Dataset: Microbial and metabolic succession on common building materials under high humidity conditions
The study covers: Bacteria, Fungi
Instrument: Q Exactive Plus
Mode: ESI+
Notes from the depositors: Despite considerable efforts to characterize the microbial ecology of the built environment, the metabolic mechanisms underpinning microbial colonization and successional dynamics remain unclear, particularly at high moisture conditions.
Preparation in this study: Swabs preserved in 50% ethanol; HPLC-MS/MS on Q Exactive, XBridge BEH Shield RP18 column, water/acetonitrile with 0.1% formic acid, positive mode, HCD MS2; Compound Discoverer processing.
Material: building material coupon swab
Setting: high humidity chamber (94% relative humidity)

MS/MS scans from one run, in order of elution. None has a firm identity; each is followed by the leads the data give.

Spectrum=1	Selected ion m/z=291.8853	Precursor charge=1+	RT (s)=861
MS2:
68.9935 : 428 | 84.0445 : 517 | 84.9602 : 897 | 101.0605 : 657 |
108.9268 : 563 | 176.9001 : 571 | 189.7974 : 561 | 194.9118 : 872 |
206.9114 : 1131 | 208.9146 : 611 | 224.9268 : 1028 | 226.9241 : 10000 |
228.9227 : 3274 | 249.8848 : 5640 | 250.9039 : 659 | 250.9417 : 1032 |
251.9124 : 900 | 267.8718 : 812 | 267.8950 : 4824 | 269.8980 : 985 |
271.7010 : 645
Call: Reads as inorganic or metal-containing ion.

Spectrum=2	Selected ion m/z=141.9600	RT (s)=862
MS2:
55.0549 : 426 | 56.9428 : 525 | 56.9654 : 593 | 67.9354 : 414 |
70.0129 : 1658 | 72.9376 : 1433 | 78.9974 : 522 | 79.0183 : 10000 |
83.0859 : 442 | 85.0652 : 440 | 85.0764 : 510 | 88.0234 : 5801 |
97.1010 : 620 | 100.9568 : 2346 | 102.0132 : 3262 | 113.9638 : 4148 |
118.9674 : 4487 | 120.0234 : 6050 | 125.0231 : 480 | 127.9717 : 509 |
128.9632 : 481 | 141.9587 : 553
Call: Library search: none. No formula scored well.

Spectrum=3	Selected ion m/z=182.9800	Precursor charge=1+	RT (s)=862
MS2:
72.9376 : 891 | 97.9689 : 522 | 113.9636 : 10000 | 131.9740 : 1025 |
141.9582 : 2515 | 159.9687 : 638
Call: Reads as inorganic or metal-containing ion.
